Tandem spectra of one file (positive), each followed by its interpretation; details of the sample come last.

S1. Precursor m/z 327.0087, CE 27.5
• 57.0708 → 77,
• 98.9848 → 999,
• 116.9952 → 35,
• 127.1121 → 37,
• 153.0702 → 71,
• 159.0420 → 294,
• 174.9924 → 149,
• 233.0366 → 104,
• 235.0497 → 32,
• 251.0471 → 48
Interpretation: Tentative composition C9H19Cl3O4P+. The spectrum may be mixed. Eluted at 1515 s.

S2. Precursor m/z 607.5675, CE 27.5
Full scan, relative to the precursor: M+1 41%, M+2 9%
• 55.0551 → 62 C4H7+,
• 57.0708 → 999 C4H9+,
• 67.0551 → 219 C5H7+,
• 69.0707 → 195 C5H9+,
• 71.0863 → 968 C5H11+,
• 81.0706 → 507 C6H9+,
• 83.0862 → 385 C6H11+,
• 85.1019 → 699 C6H13+,
• 95.0861 → 751 C7H11+,
• 97.1018 → 433 C7H13+,
• 99.1174 → 86 C7H15+,
• 109.1017 → 463 C8H13+,
• 111.1173 → 210 C8H15+,
• 113.1330 → 33,
• 123.1172 → 252,
• 125.1329 → 44 C9H17+,
• 137.1327 → 126 C10H17+,
• 151.1484 → 37,
• 249.2578 → 32,
• 267.2687 → 63 C18H35O+,
• 607.5669 → 521 C39H75O4+ precursor
Interpretation: C39H75O4+; most likely C39H76O5 as [M+H-H2O]+. No structure assigned. Eluted at 1508 s.

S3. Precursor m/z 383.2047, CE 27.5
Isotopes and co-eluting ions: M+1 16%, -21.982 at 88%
• 57.0707 → 19 C4H9+,
• 67.0550 → 12 C5H7+,
• 69.0706 → 7 C5H9+,
• 71.0864 → 27 C5H11+,
• 81.0706 → 28 C6H9+,
• 85.1019 → 21 C6H13+,
• 88.9789 → 7,
• 95.0862 → 29 C7H11+,
• 96.9638 → 18,
• 97.1016 → 6 C7H13+,
• 109.1016 → 18 C8H13+,
• 120.9876 → 28,
• 135.1170 → 6,
• 155.1435 → 14 C10H19O+,
• 189.8321 → 6,
• 207.0630 → 12 C9H12NaO4+,
• 267.1207 → 72 C12H20NaO5+,
• 271.0795 → 7 C10H16NaO7+,
• 281.1362 → 53,
• 287.2448 → 7,
• 327.1418 → 156 C14H24NaO7+ (loss of C4H8),
• 383.2046 → 999 C18H32NaO7+ precursor
Interpretation: [M+Na]+ of C18H32O7, probably Tributyl citrate, CCCCOC(=O)CC(O)(CC(=O)OCCCC)C(=O)OCCCC. Eluted at 1515 s.
Ranked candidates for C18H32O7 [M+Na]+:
- Tributyl citrate, CCCCOC(=O)CC(O)(CC(=O)OCCCC)C(=O)OCCCC, p=0.84
- tris(2-methylpropyl) 2-hydroxypropane-1,2,3-tricarboxylate, CC(C)COC(=O)CC(O)(CC(=O)OCC(C)C)C(=O)OCC(C)C, p=0.06
- something else, p=0.10

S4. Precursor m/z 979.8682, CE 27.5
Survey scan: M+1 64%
• 69.0702 → 22 C5H9+,
• 71.0859 → 20 C5H11+,
• 81.0701 → 39 C6H9+,
• 83.0857 → 32 C6H11+,
• 85.1013 → 19 C6H13+,
• 95.0856 → 55 C7H11+,
• 97.1012 → 34 C7H13+,
• 108.8740 → 54,
• 109.1017 → 33 C8H13+,
• 111.1173 → 22 C8H15+,
• 121.1016 → 22,
• 123.1173 → 18,
• 135.1171 → 22,
• 149.1328 → 11,
• 247.2424 → 11 C18H31+,
• 265.2530 → 33 C18H33O+,
• 603.5357 → 81,
• 625.5176 → 123 C39H70NaO4+,
• 675.6296 → 140,
• 695.5950 → 11,
• 697.6116 → 180 C44H82NaO4+,
• 979.8682 → 999 C62H116NaO6+ precursor
Interpretation: Tentative composition C62H116NaO6+. Eluted at 1503 s.

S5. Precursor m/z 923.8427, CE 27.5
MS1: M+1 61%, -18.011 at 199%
• 67.0551 → 15 C5H7+,
• 69.0707 → 21 C5H9+,
• 71.0864 → 79 C5H11+,
• 81.0706 → 32 C6H9+,
• 83.0862 → 29 C6H11+,
• 85.1019 → 64 C6H13+,
• 95.0861 → 41 C7H11+,
• 97.1018 → 31 C7H13+,
• 99.1174 → 9 C7H15+,
• 109.1017 → 29 C8H13+,
• 111.1173 → 21 C8H15+,
• 123.1172 → 16,
• 137.1327 → 9 C10H17+,
• 226.9519 → 12,
• 538.4926 → 10,
• 608.5699 → 10,
• 619.6044 → 17,
• 621.5812 → 11 C38H78NaO4+,
• 622.5866 → 28,
• 641.5865 → 22 C41H78NaO3+,
• 650.6164 → 15,
• 923.8420 → 999 C59H112NaO5+ precursor
Interpretation: Tentative composition C59H112NaO5+. Eluted at 1498 s.

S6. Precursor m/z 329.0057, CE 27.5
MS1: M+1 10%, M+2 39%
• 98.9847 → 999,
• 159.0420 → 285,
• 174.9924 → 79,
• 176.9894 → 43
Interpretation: Tentative composition C9H19Cl3O4P+. The selected precursor is its M+2 isotope peak. Eluted at 1499 s.

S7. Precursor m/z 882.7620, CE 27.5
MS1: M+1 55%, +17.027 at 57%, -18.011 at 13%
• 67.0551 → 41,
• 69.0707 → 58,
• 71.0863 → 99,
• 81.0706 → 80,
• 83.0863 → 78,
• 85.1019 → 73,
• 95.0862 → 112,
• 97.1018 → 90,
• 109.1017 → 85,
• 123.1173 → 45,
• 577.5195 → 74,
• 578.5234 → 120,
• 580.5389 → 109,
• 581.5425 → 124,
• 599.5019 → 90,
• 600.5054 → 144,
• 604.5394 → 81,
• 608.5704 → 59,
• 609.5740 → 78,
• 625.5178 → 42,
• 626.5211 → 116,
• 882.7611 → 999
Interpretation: Ion formula C55H102NaO6+; adduct and structure open. Likely class: Glycerolipids. The selected precursor is its M+1 isotope peak. Eluted at 1495 s.

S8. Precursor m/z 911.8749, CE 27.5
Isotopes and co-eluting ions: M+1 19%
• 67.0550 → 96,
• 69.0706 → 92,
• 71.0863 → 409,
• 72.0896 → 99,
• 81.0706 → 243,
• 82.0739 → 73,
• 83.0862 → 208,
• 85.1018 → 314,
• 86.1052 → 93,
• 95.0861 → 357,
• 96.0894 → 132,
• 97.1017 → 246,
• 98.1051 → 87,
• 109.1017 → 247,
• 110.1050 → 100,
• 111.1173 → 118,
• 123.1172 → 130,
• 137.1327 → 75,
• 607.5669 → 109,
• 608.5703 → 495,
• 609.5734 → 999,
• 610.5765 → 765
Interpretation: By mass alone: 137.1327 C10H17+, 111.1173 C8H15+, 109.1017 C8H13+, 97.1017 C7H13+, 95.0861 C7H11+, 85.1018 C6H13+, 83.0862 C6H11+, 81.0706 C6H9+, 71.0863 C5H11+, 69.0706 C5H9+, 67.0550 C5H7+. Eluted at 1514 s.

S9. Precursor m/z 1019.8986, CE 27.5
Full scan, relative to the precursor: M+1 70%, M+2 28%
• 81.0700 → 34 C6H9+,
• 83.0857 → 33 C6H11+,
• 95.0855 → 46 C7H11+,
• 97.1011 → 33 C7H13+,
• 109.1010 → 26 C8H13+,
• 111.1166 → 18 C8H15+,
• 121.1015 → 22,
• 123.1172 → 16,
• 135.1171 → 22,
• 149.1327 → 10,
• 265.2530 → 23 C18H33O+,
• 603.5356 → 51,
• 625.5172 → 76,
• 631.5673 → 25,
• 653.5485 → 40,
• 659.5983 → 34,
• 681.5800 → 48,
• 687.6296 → 27,
• 709.6113 → 40 C45H82NaO4+,
• 715.6606 → 97 C45H88NaO4+,
• 737.6427 → 144 C47H86NaO4+,
• 1019.8992 → 999 C65H120NaO6+ precursor
Interpretation: Tentative composition C65H120NaO6+. Eluted at 1498 s.

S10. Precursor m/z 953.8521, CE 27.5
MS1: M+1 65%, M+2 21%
• 69.0706 → 24 C5H9+,
• 71.0863 → 40 C5H11+,
• 81.0706 → 44 C6H9+,
• 83.0862 → 35 C6H11+,
• 85.1018 → 33 C6H13+,
• 95.0861 → 63 C7H11+,
• 97.1017 → 34 C7H13+,
• 105.9840 → 39,
• 109.1016 → 38 C8H13+,
• 577.5200 → 39,
• 599.5014 → 54,
• 605.5511 → 38,
• 627.5330 → 45 C39H72NaO4+,
• 641.5483 → 23,
• 647.5980 → 47,
• 649.6138 → 68,
• 655.5647 → 24 C41H76NaO4+,
• 669.5797 → 54,
• 671.5957 → 68 C42H80NaO4+,
• 675.6294 → 35,
• 697.6113 → 44 C44H82NaO4+,
• 953.8521 → 999 C60H114NaO6+ precursor
Interpretation: C60H114NaO6+; most likely C60H114O6 as [M+Na]+. No structure assigned. Eluted at 1517 s.

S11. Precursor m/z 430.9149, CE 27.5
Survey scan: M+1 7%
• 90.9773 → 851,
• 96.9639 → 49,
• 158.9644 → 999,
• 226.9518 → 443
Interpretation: Reads as salt cluster ion (C6H6O12Na7+). Eluted at 1499 s.

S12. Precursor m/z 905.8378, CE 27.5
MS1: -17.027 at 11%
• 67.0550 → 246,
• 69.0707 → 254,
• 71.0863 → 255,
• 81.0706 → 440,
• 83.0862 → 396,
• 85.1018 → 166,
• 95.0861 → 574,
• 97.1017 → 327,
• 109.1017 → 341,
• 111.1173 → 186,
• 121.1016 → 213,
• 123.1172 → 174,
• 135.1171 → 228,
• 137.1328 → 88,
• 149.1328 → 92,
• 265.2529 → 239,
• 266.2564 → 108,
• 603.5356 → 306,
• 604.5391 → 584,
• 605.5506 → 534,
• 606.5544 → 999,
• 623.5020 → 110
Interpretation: By mass alone: 137.1328 C10H17+, 111.1173 C8H15+, 109.1017 C8H13+, 97.1017 C7H13+, 95.0861 C7H11+, 85.1018 C6H13+, 83.0862 C6H11+, 81.0706 C6H9+, 71.0863 C5H11+, 69.0707 C5H9+, 67.0550 C5H7+. Eluted at 1501 s.

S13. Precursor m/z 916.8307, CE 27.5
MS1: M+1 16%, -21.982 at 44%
• 67.0551 → 45 C5H7+,
• 69.0707 → 42 C5H9+,
• 71.0863 → 80 C5H11+,
• 81.0706 → 86 C6H9+,
• 83.0862 → 58 C6H11+,
• 85.1018 → 54 C6H13+,
• 95.0861 → 121 C7H11+,
• 97.1018 → 59 C7H13+,
• 101.8705 → 37,
• 109.1016 → 65 C8H13+,
• 111.1173 → 35 C8H15+,
• 121.1016 → 32,
• 123.1172 → 41,
• 135.1172 → 30,
• 603.5346 → 72 C37H72NaO4+,
• 608.5704 → 59,
• 609.5735 → 125,
• 610.5769 → 105,
• 630.5522 → 55,
• 631.5569 → 154,
• 632.5587 → 93,
• 916.8304 → 999 C56H111NNaO6+ precursor
Interpretation: Tentative composition C56H111NNaO6+. Another ion of the same compound would help confirm this. Eluted at 1507 s.

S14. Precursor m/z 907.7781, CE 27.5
• 67.0551 → 188 C5H7+,
• 69.0707 → 212 C5H9+,
• 71.0863 → 354 C5H11+,
• 81.0706 → 425 C6H9+,
• 83.0862 → 349 C6H11+,
• 85.1018 → 248 C6H13+,
• 95.0861 → 571 C7H11+,
• 97.1017 → 334 C7H13+,
• 109.1016 → 356 C8H13+,
• 111.1173 → 175 C8H15+,
• 121.1015 → 139,
• 123.1172 → 188,
• 135.1171 → 134,
• 265.2530 → 179 C18H33O+,
• 603.5356 → 253,
• 605.5508 → 483 C37H74NaO4+,
• 606.5546 → 999,
• 607.5660 → 255 C37H76NaO4+,
• 608.5696 → 460,
• 625.5172 → 305,
• 634.5859 → 112,
• 907.7729 → 999 C57H104NaO6+ precursor
Interpretation: Ion formula C57H104NaO6+; adduct and structure open. This scan alone may not settle the call. The spectrum may be mixed. Eluted at 1497 s.

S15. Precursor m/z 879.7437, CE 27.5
• 67.0547 → 160 C5H7+,
• 69.0703 → 205 C5H9+,
• 71.0863 → 331 C5H11+,
• 81.0706 → 352 C6H9+,
• 83.0862 → 309 C6H11+,
• 85.1019 → 243 C6H13+,
• 95.0861 → 505 C7H11+,
• 97.1018 → 268 C7H13+,
• 109.1017 → 299 C8H13+,
• 111.1173 → 128 C8H15+,
• 121.1016 → 130,
• 123.1172 → 167,
• 135.1171 → 150,
• 265.2529 → 147 C18H33O+,
• 577.5198 → 366,
• 578.5233 → 603,
• 579.5322 → 325,
• 580.5380 → 522,
• 597.4863 → 169 C37H66NaO4+,
• 605.5491 → 281 C37H74NaO4+,
• 606.5541 → 566,
• 879.7419 → 999 C55H100NaO6+ precursor
Interpretation: Tentative composition C55H100NaO6+. This scan alone may not settle the call. The spectrum may be mixed. Eluted at 1499 s.

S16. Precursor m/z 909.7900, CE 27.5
• 67.0550 → 143 C5H7+,
• 69.0706 → 136 C5H9+,
• 71.0863 → 528 C5H11+,
• 81.0705 → 357 C6H9+,
• 83.0862 → 303 C6H11+,
• 85.1018 → 420 C6H13+,
• 95.0861 → 565 C7H11+,
• 96.0894 → 72,
• 97.1017 → 336 C7H13+,
• 109.1016 → 355 C8H13+,
• 111.1172 → 176 C8H15+,
• 123.1171 → 210,
• 137.1326 → 112 C10H17+,
• 267.2685 → 77,
• 551.5041 → 93,
• 552.5076 → 144,
• 579.5354 → 99,
• 580.5388 → 197,
• 607.5667 → 472,
• 608.5705 → 999,
• 635.5978 → 153 C39H80NaO4+,
• 636.6013 → 393
Interpretation: Tentative composition C57H106NaO6+. This spectrum alone may not be enough to confirm it. The spectrum may be mixed. Eluted at 1502 s.

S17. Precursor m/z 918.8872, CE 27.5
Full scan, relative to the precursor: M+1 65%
• 67.0551 → 99 C5H7+,
• 69.0707 → 221 C5H9+,
• 71.0863 → 999 C5H11+,
• 81.0706 → 200 C6H9+,
• 83.0862 → 289 C6H11+,
• 85.1019 → 830 C6H13+,
• 95.0861 → 232 C7H11+,
• 97.1018 → 259 C7H13+,
• 99.0810 → 86 C6H11O+,
• 99.1174 → 151 C7H15+,
• 109.1016 → 145 C8H13+,
• 111.1173 → 125 C8H15+,
• 113.1329 → 87 C8H17+,
• 121.1015 → 83,
• 123.1172 → 69,
• 127.1484 → 56 C9H19+,
• 135.1171 → 99,
• 265.2529 → 84 C18H33O+,
• 575.5043 → 58,
• 603.5357 → 125,
• 619.6042 → 348 C41H79O3+,
• 647.6349 → 78 C43H83O3+
Interpretation: Tentative composition C59H116NO5+. Eluted at 1500 s.

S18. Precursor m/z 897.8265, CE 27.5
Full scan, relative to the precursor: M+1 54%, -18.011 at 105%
• 66.0898 → 11,
• 67.0550 → 10 C5H7+,
• 69.0707 → 10 C5H9+,
• 71.0863 → 64 C5H11+,
• 81.0705 → 16 C6H9+,
• 83.0862 → 12 C6H11+,
• 85.1018 → 52 C6H13+,
• 95.0860 → 14 C7H11+,
• 97.1017 → 11 C7H13+,
• 99.0810 → 6 C6H11O+,
• 99.1173 → 10 C7H15+,
• 109.1017 → 8 C8H13+,
• 113.1330 → 5 C8H17+,
• 121.1017 → 5,
• 591.5721 → 7,
• 593.5891 → 11 C39H77O3+,
• 615.5696 → 9 C39H76NaO3+,
• 619.6038 → 11,
• 641.5859 → 8 C41H78NaO3+,
• 897.8258 → 999 C57H110NaO5+ precursor
Interpretation: Tentative composition C57H110NaO5+. Eluted at 1512 s.

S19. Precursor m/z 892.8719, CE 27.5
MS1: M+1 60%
• 67.0551 → 57 C5H7+,
• 69.0707 → 119 C5H9+,
• 71.0863 → 999 C5H11+,
• 81.0706 → 115 C6H9+,
• 83.0862 → 160 C6H11+,
• 85.1018 → 759 C6H13+,
• 95.0861 → 147 C7H11+,
• 97.1017 → 145 C7H13+,
• 99.0810 → 95 C6H11O+,
• 99.1173 → 135 C7H15+,
• 109.1016 → 102 C8H13+,
• 111.1172 → 81 C8H15+,
• 113.1329 → 72 C8H17+,
• 123.1171 → 53,
• 127.1484 → 52 C9H19+,
• 265.2530 → 40 C18H33O+,
• 549.4884 → 45,
• 577.5198 → 102,
• 591.5695 → 44,
• 593.5880 → 173 C39H77O3+,
• 605.5511 → 88,
• 619.6038 → 116 C41H79O3+
Interpretation: Tentative composition C57H114NO5+. Eluted at 1511 s.

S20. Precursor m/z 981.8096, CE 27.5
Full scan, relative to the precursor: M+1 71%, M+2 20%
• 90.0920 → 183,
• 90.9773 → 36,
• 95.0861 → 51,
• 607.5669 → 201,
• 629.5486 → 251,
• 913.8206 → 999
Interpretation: By mass alone: 95.0861 C7H11+, 90.0920 C4H12NO+. Eluted at 1510 s.

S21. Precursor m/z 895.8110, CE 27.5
• 67.0544 → 64 C5H7+,
• 69.0700 → 55 C5H9+,
• 71.0856 → 195 C5H11+,
• 71.0879 → 57,
• 81.0699 → 150 C6H9+,
• 83.0855 → 136 C6H11+,
• 85.1011 → 153 C6H13+,
• 95.0853 → 233 C7H11+,
• 97.1009 → 129 C7H13+,
• 109.1008 → 147 C8H13+,
• 111.1164 → 71 C8H15+,
• 123.1163 → 103,
• 137.1318 → 50,
• 579.5354 → 48,
• 580.5389 → 86,
• 593.5515 → 208,
• 594.5549 → 423,
• 607.5668 → 83,
• 608.5705 → 159,
• 621.5822 → 46 C38H78NaO4+,
• 622.5862 → 121,
• 895.8118 → 999 C57H108NaO5+ precursor
Interpretation: Tentative composition C57H108NaO5+. Another ion of the same compound would help confirm this. The spectrum may be mixed. Eluted at 1496 s.

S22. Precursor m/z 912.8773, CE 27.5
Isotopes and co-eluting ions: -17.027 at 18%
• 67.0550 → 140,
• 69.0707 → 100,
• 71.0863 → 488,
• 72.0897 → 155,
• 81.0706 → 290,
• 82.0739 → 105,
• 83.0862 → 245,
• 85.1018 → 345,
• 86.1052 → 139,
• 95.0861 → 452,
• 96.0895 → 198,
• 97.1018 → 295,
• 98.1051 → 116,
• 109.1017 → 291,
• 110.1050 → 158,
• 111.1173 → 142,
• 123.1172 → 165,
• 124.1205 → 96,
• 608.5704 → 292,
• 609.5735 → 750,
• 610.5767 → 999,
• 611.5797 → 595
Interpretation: By mass alone: 111.1173 C8H15+, 109.1017 C8H13+, 97.1018 C7H13+, 95.0861 C7H11+, 85.1018 C6H13+, 83.0862 C6H11+, 81.0706 C6H9+, 71.0863 C5H11+, 69.0707 C5H9+, 67.0550 C5H7+. Eluted at 1509 s.

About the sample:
Species: Homo sapiens
Mass spectrometer: Thermo Q Exactive Orbitrap
Run details: clinical group: healthy; material: adipose tissue; extract: hexane phase (neutral lipids); sample source: Abdominal WAT; extraction phase: HEX; chromatography: Reversed phase; Thermo Accucore C18 (150 x 2.1mm,2.6um)
Title: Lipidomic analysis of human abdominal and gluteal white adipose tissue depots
